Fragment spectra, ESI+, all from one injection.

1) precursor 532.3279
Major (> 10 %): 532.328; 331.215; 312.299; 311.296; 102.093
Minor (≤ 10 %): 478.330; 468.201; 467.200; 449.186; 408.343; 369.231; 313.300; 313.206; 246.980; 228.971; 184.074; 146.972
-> Tentative formulas, best first: C30H46NO7+ (score 0.43, explains 63%). Eluted at 7.4 min.

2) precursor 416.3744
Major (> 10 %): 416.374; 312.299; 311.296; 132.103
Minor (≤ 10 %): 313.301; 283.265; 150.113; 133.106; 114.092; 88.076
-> Tentatively CCCCCCCCCCCCCCCCCC(=O)OCCN(CCO)CCO or a related isomer (C24H49NO4, [M+H]+). Likely class: Fatty Acyls. Confidence 0.63. Eluted at 7.5 min.
Chance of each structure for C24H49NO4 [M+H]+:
  CCCCCCCCCCCCCCCCCC(=O)OCCN(CCO)CCO 0.63
  none of these 0.37
Peak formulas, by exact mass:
  88.076 C4H10NO+
  114.092 C6H12NO+
  132.103 C6H14NO2+
  150.113 C6H16NO3+
  283.265 C18H35O2+ (C6H15NO2 lost)
  311.296 C20H39O2+ (C4H11NO2 lost)
  416.374 C24H50NO4+ precursor

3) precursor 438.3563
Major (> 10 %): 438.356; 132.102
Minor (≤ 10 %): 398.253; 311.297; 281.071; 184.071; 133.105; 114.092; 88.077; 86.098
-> Ion C24H49NNaO4+, likely [M+Na]+ of C24H49NO4; structure open. Confidence 0.79. Eluted at 7.5 min.
Chance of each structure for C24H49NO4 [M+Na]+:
  CCCCCCCCCCCCCCCCCC(=O)OCCN(CCO)CCO 0.46
  none of these 0.54
Peak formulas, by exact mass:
  114.092 C6H12NO+
  132.102 C6H14NO2+
  311.297 C20H39O2+ (C4H10NNaO2 lost)
  438.356 C24H49NNaO4+ precursor

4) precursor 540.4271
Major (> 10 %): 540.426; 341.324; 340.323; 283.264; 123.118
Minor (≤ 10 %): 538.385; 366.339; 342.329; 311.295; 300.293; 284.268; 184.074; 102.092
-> Ion C31H58NO6+, likely [M+H]+ of C31H57NO6; structure open. Likely class: Fatty Acyls. Confidence 0.81. Eluted at 7.5 min.
Chance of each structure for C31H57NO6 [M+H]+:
  CCCCCCCCCCCCCCCC(=O)OCCN1C(C)(C)CC(OC(=O)CCC(=O)O)CC1(C)C (in silico) 0.23
  none of these 0.77
Peak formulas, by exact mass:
  102.092 C5H12NO+
  123.118 C9H15+
  283.264 C18H35O2+
  340.323 C21H42NO2+
  366.339 C23H44NO2+ (C8H14O4 lost)
  540.426 C31H58NO6+ precursor

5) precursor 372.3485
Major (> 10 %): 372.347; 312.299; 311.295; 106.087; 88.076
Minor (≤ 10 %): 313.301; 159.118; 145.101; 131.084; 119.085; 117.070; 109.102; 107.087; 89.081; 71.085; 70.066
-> Tentatively N,N-bis(2-hydroxyethyl)octadecanamide, CCCCCCCCCCCCCCCCCC(=O)N(CCO)CCO or a related isomer (C22H45NO3, [M+H]+). Likely class: Fatty Acyls. Confidence 0.51. Eluted at 7.5 min.
Chance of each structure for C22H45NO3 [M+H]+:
  N,N-bis(2-hydroxyethyl)octadecanamide, CCCCCCCCCCCCCCCCCC(=O)N(CCO)CCO 0.35
  2-(2-hydroxyethylamino)ethyl octadecanoate, CCCCCCCCCCCCCCCCCC(=O)OCCNCCO 0.04
  none of these 0.61
Peak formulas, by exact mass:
  70.066 C4H8N+
  88.076 C4H10NO+
  106.087 C4H12NO2+
  145.101 C11H13+
  311.295 C20H39O2+ (C2H7NO lost)
  372.347 C22H46NO3+ precursor

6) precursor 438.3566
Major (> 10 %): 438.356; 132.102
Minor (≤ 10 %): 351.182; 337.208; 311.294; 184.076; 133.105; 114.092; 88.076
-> Ion C24H49NNaO4+, likely [M+Na]+ of C24H49NO4; structure open. Confidence 0.79. Eluted at 7.5 min.
Chance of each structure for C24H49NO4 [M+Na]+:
  CCCCCCCCCCCCCCCCCC(=O)OCCN(CCO)CCO 0.46
  none of these 0.54
Peak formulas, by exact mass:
  132.102 C6H14NO2+
  438.356 C24H49NNaO4+ precursor

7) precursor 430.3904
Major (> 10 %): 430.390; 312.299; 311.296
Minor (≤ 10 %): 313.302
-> Tentatively bis(2-hydroxyethyl)-methyl-(2-octadecanoyloxyethyl)azanium, CCCCCCCCCCCCCCCCCC(=O)OCC[N+](C)(CCO)CCO or a related isomer (C25H52NO4, [M]+). Confidence 0.62. Eluted at 7.6 min.
Chance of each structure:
  bis(2-hydroxyethyl)-methyl-(2-octadecanoyloxyethyl)azanium, CCCCCCCCCCCCCCCCCC(=O)OCC[N+](C)(CCO)CCO as [M]+ 0.62
  2-(2-prop-2-enoxyethoxy)ethyl octadecanoate, C=CCOCCOCCOC(=O)CCCCCCCCCCCCCCCCC as [M+NH4]+ 0.04
  2-[2-[2-(methylamino)ethoxy]ethoxy]ethyl octadecanoate, CCCCCCCCCCCCCCCCCC(=O)OCCOCCOCCNC as [M+H]+ 0.03
  none of these 0.31
Peak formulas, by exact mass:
  311.296 C20H39O2+ (C5H13NO2 lost)
  430.390 C25H52NO4+ precursor

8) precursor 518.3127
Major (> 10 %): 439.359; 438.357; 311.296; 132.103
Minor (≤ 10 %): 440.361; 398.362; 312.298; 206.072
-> Ion C24H49NNaO7S+, likely [M+Na]+ of C24H49NO7S; structure open. Confidence 0.89. Eluted at 7.6 min.
Chance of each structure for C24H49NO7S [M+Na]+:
  CCCCCCCCCCCCCCCCCC(=O)OCCN(CCO)CCOS(=O)(=O)O (in silico) 0.21
  none of these 0.79
Peak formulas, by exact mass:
  132.103 C6H14NO2+
  311.296 C20H39O2+
  438.357 C24H49NNaO4+ (SO3 lost)

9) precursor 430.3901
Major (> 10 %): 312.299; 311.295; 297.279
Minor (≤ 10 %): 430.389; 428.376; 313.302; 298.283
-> Tentatively bis(2-hydroxyethyl)-methyl-(2-octadecanoyloxyethyl)azanium, CCCCCCCCCCCCCCCCCC(=O)OCC[N+](C)(CCO)CCO or a related isomer (C25H52NO4, [M]+). Confidence 0.62. Eluted at 7.8 min.
Chance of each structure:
  bis(2-hydroxyethyl)-methyl-(2-octadecanoyloxyethyl)azanium, CCCCCCCCCCCCCCCCCC(=O)OCC[N+](C)(CCO)CCO as [M]+ 0.62
  2-(2-prop-2-enoxyethoxy)ethyl octadecanoate, C=CCOCCOCCOC(=O)CCCCCCCCCCCCCCCCC as [M+NH4]+ 0.04
  2-[2-[2-(methylamino)ethoxy]ethoxy]ethyl octadecanoate, CCCCCCCCCCCCCCCCCC(=O)OCCOCCOCCNC as [M+H]+ 0.03
  none of these 0.31
Peak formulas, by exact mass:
  311.295 C20H39O2+ (C5H13NO2 lost)
  430.389 C25H52NO4+ precursor

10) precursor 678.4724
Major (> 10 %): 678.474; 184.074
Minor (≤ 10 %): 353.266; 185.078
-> Likely the lipid PC 27:1;O (C35H68NO9P, [M+H]+). Confidence 0.71. Eluted at 7.9 min.
Peak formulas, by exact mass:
  184.074 C5H15NO4P+
  678.474 C35H69NO9P+ precursor

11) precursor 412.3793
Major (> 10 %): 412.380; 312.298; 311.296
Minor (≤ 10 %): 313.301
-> Best ion formula, uncertain: C25H50NO3+. Confidence 0.74. Eluted at 8.0 min.
Chance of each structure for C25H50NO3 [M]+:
  2-(4-methylmorpholin-4-ium-4-yl)ethyl octadecanoate, CCCCCCCCCCCCCCCCCC(=O)OCC[N+]1(C)CCOCC1 0.24
  none of these 0.76
Peak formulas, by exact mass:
  311.296 C20H39O2+ (C5H11NO lost)
  412.380 C25H50NO3+ precursor

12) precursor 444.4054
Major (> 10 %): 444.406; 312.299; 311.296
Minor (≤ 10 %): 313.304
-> Best ion formula, uncertain: C26H54NO4+. Confidence 0.68. Eluted at 8.1 min.
Chance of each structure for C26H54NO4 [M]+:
  CCCCCCCCCCCCCCCCCC(=O)OCC[N+](C)(C)CCOCCO (in silico) 0.11
  none of these 0.89
Peak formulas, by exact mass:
  311.296 C20H39O2+ (C6H15NO2 lost)
  444.406 C26H54NO4+ precursor

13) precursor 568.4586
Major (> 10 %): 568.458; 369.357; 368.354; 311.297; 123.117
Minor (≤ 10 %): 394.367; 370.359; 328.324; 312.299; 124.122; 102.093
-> Ion C33H62NO6+, likely [M+H]+ of C33H61NO6; structure open. Confidence 0.88. Eluted at 8.2 min.
Chance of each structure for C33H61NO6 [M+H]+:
  CCCCCCCCCCCCCCCCCC(=O)OCCN1C(C)(C)CC(OC(=O)CCC(=O)O)CC1(C)C (in silico) 0.22
  none of these 0.78
Peak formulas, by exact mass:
  123.117 C9H15+
  311.297 C20H39O2+
  368.354 C23H46NO2+
  568.458 C33H62NO6+ precursor

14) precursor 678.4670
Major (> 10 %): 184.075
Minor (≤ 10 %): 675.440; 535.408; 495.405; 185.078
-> Ion C35H69NO9P+, likely [M+H]+ of C35H68NO9P; structure open. Likely class: Glycerophospholipids. Confidence 0.79. Eluted at 8.2 min.
Peak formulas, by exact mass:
  184.075 C5H15NO4P+
  495.405 C30H55O5+ (C5H14NO4P lost)

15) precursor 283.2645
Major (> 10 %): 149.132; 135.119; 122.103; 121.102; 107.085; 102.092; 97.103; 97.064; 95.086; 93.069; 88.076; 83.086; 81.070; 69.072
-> Ion formula C18H35O2+; adduct and structure open. This scan alone may not settle the call. Confidence 0.93. Eluted at 8.5 min.
Peak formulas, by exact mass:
  81.070 C6H9+
  83.086 C6H11+
  93.069 C7H9+ (C11H26O2 lost)
  95.086 C7H11+ (C11H24O2 lost)
  97.064 C6H9O+ (C12H26O lost)
  107.085 C8H11+ (C10H24O2 lost)
  121.102 C9H13+ (C9H22O2 lost)
  135.119 C10H15+ (C8H20O2 lost)

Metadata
Organism or sample type: Mus musculus
Mass spectrometer: impact
Preparation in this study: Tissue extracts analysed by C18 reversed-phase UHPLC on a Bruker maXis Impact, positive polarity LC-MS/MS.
Material: vagina
Treatment: Trichomonas colonization
Method: C18 RP-UHPLC positive maXis Impact
Repository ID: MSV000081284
